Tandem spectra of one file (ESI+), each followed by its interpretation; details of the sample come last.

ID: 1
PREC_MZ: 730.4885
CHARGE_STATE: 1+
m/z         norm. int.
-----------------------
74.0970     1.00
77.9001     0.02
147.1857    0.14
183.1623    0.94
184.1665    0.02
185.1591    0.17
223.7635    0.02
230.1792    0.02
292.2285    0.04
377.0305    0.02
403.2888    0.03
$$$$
Low-mass fragments fit 74.0970 C4H12N+. Tentative formulas, best first: C42H68NO9+, score 0.61. If right, neutral C42H67NO9, [M+H]+. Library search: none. RT = 42 s

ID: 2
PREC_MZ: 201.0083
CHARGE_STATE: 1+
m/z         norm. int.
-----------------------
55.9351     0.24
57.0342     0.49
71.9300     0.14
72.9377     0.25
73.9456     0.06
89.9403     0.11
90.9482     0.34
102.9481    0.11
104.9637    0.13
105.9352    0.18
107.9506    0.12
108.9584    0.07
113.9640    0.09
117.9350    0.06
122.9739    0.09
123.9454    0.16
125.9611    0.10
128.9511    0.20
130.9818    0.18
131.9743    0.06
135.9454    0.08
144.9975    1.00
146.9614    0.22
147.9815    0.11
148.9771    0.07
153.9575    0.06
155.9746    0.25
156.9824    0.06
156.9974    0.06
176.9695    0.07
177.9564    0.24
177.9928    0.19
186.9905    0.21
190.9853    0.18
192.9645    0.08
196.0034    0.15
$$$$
Reads as inorganic or metal-containing ion. Confidence 0.80. RT = 44 s

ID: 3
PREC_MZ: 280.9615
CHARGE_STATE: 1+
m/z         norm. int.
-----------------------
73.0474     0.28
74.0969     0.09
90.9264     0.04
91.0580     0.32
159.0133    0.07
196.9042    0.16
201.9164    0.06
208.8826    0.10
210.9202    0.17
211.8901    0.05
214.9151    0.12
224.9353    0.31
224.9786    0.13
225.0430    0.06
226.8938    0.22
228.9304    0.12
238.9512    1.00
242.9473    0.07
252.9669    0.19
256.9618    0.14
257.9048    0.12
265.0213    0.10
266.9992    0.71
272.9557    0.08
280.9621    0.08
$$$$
Reads as inorganic or metal-containing ion. Confidence 0.65. RT = 46 s

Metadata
Mass spectrometer: Q Exactive HF
This injection: run type: blank
Study: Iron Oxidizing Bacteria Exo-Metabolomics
